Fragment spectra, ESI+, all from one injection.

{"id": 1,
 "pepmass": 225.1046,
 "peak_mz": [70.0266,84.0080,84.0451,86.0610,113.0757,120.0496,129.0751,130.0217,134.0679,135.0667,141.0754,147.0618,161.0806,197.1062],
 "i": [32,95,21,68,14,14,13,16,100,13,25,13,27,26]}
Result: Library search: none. No formula scored well. Observed at 70 s.

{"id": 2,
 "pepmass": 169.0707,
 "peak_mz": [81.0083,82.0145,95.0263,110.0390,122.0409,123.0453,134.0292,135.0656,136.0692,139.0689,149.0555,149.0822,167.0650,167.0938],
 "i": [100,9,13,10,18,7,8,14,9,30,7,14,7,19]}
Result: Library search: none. No formula scored well. Fragments with one fitting formula: 135.0656 C5H11O4+. Observed at 15 s.

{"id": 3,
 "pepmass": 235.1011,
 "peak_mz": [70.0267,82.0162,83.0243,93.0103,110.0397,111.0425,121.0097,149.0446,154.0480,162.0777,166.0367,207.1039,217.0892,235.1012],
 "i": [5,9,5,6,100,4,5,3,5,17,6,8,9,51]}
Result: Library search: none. No formula scored well. Observed at 16 s.

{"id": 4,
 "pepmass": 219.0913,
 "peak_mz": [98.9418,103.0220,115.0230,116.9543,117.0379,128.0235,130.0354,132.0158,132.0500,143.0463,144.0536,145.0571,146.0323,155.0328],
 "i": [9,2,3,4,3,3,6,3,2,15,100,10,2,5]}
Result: Reads as inorganic or metal-containing ion. This scan alone may not settle the call. Estimated probability 0.78. Observed at 102 s.

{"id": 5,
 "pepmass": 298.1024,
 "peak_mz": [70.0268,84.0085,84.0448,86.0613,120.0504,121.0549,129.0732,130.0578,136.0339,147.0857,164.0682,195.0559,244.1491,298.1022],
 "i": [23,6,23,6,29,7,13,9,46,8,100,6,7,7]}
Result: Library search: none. No formula scored well. Fragments with one fitting formula: 84.0448 C4H6NO+, 84.0085 C3H2NO2+. Often a marker: 84.0448 (glutamate or glutamine fragment); isomers are possible. Observed at 85 s.

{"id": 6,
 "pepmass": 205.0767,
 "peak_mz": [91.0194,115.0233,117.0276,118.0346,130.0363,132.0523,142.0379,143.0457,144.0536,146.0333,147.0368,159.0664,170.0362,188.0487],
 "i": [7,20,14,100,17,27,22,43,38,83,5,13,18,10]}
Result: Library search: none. No formula scored well. Neutral losses: NH3 to 188.0487. Observed at 47 s.

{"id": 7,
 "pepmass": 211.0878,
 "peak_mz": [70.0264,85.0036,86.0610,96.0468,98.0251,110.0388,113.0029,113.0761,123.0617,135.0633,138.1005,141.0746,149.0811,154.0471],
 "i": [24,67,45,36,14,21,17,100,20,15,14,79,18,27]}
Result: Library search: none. No formula scored well. Fragments with one fitting formula: 149.0811 C6H13O4+. Observed at 48 s.

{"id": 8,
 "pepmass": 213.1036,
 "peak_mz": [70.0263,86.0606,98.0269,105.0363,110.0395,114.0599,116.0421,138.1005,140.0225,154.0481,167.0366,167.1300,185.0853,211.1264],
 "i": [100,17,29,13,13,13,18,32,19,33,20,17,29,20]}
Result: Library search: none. No formula scored well. Observed at 131 s.

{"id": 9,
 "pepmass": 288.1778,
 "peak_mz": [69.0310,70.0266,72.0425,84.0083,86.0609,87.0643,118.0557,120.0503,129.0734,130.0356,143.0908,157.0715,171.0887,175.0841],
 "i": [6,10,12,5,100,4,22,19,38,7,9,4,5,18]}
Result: Likely magnesium adduct ion: MgC11H26N3O4+. Estimated probability 0.55. Observed at 137 s.

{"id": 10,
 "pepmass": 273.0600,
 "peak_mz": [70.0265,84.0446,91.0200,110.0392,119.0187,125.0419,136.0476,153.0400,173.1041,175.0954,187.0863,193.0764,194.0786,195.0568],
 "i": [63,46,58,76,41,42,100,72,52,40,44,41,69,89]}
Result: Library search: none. No formula scored well. Fragments with one fitting formula: 84.0446 C4H6NO+. Often a marker: 84.0446 (glutamate or glutamine fragment); isomers are possible. Observed at 16 s.

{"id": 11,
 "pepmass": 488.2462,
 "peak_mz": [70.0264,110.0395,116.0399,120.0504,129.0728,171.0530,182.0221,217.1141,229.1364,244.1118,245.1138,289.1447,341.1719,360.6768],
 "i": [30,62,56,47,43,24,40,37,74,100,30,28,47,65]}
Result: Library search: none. No formula scored well. Observed at 115 s.

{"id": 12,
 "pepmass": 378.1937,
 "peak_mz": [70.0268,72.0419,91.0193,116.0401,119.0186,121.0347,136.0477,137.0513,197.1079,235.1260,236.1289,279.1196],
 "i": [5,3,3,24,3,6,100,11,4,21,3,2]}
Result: Likely magnesium adduct ion: MgC11H31N4O7Na+. Estimated probability 0.76. Observed at 101 s.

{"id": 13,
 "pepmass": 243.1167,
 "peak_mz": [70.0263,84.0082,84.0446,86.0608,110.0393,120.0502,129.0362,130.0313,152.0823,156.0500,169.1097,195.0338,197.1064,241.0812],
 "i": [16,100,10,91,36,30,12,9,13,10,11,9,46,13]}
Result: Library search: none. No formula scored well. Fragments with one fitting formula: 84.0446 C4H6NO+, 84.0082 C3H2NO2+. Observed at 133 s.

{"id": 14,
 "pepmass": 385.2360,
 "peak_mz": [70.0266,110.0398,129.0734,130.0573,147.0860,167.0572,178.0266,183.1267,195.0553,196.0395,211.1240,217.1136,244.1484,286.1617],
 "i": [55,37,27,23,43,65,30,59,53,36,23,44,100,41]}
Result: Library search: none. No formula scored well. Observed at 140 s.

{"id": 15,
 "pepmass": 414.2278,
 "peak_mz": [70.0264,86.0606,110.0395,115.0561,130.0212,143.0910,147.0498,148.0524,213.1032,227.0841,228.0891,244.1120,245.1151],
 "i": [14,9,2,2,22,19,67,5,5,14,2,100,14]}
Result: Likely magnesium adduct ion: MgC18H36N3O4S+. Estimated probability 0.63. Observed at 82 s.

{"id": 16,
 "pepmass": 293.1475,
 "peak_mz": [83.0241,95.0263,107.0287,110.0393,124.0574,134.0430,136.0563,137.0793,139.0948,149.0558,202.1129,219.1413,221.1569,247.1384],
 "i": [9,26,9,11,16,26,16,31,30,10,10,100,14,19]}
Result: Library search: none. No formula scored well. Fragments with one fitting formula: 83.0241 C3H3N2O+. Observed at 64 s.

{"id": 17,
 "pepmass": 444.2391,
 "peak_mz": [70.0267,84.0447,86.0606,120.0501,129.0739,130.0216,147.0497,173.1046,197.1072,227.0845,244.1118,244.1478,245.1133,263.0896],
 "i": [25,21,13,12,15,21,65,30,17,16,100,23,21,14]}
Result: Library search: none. No formula scored well. Fragments with one fitting formula: 86.0606 C4H8NO+, 84.0447 C4H6NO+. Often a marker: 84.0447 (glutamate or glutamine fragment); isomers are possible. Observed at 104 s.

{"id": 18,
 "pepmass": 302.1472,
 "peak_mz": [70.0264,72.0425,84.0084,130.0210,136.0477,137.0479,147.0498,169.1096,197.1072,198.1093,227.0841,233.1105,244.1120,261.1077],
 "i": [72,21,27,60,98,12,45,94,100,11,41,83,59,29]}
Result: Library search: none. No formula scored well. Fragments with one fitting formula: 84.0084 C3H2NO2+. Observed at 146 s.

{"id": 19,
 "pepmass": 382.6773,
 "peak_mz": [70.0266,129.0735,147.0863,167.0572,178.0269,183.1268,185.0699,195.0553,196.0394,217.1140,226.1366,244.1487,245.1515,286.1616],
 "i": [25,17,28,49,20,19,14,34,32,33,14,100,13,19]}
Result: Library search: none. No formula scored well. Observed at 141 s.

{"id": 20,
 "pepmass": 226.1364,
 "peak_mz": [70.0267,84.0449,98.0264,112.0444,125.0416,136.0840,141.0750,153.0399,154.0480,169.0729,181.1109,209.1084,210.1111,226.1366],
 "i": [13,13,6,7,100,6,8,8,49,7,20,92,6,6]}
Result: Likely formula C14H15N3 ([M+H]+, ion C14H16N3+). Some main peaks are unassigned, so the spectrum may be mixed. Observed at 16 s.

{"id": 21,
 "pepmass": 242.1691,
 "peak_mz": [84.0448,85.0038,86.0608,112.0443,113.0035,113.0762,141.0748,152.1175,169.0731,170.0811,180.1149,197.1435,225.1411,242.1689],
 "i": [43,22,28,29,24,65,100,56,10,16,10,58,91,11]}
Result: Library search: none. No formula scored well. Neutral losses: NH3 to 225.1411. Observed at 39 s.

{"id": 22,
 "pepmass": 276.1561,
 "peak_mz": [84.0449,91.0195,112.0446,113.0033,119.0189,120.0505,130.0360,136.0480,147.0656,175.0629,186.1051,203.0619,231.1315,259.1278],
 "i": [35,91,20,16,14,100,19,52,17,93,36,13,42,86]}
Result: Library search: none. No formula scored well. Fragments with one fitting formula: 147.0656 C6H11O4+, 84.0449 C4H6NO+. Often a marker: 84.0449 (glutamate or glutamine fragment); isomers are possible. Observed at 45 s.

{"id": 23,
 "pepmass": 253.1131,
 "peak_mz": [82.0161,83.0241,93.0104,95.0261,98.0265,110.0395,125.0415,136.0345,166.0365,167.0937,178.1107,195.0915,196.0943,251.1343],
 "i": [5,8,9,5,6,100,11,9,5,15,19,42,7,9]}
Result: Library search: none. Tentative formulas, best first: C16H14FN2+ 0.77. If right, neutral C16H13FN2, [M+H]+. If C16H14FN2+: peaks explained: 195.0915 C13H11N2+, 110.0395 C6H5FN+. Observed at 32 s.

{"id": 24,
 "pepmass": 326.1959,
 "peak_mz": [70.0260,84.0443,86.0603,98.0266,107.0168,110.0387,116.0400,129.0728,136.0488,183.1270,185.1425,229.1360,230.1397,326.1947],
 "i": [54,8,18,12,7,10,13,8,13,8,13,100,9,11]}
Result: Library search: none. No formula scored well. Fragments with one fitting formula: 86.0603 C4H8NO+, 84.0443 C4H6NO+. Observed at 120 s.

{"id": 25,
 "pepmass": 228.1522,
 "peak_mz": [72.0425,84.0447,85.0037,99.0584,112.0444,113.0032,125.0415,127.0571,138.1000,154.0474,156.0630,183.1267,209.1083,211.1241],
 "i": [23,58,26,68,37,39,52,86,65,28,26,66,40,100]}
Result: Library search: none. No formula scored well. Neutral losses: NH3 to 211.1241. Observed at 24 s.

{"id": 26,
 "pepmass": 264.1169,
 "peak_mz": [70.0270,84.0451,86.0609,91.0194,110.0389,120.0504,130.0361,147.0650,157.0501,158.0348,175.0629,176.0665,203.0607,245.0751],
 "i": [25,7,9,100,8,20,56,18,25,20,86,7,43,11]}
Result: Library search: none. No formula scored well. Fragments with one fitting formula: 147.0650 C6H11O4+. Observed at 74 s.

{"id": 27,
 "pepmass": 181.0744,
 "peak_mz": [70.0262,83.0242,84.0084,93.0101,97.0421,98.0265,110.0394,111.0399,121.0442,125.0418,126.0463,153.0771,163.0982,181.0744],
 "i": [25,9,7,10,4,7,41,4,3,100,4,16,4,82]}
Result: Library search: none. No formula scored well. Observed at 35 s.

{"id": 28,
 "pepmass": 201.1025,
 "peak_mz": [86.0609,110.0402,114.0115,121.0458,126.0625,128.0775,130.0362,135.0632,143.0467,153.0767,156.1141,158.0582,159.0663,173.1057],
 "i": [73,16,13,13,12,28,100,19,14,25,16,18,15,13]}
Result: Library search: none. No formula scored well. Fragments with one fitting formula: 159.0663 C8H7N4+. Observed at 35 s.

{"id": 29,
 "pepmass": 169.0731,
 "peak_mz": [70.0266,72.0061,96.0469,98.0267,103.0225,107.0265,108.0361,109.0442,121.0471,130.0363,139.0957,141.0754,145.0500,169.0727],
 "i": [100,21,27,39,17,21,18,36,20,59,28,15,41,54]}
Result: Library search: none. No formula scored well. Observed at 37 s.

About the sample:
Organism or sample type: Micrococcus sp.
MS platform: impact HD
Preparation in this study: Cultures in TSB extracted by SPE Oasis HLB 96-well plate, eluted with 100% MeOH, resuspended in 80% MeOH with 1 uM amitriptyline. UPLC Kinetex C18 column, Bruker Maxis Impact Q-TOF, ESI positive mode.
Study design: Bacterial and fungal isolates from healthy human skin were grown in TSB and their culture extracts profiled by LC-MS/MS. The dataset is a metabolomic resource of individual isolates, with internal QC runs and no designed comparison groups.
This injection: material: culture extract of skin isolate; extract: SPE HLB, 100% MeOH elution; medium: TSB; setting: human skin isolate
Dataset: Human Skin Microbiome Isolates
Tags: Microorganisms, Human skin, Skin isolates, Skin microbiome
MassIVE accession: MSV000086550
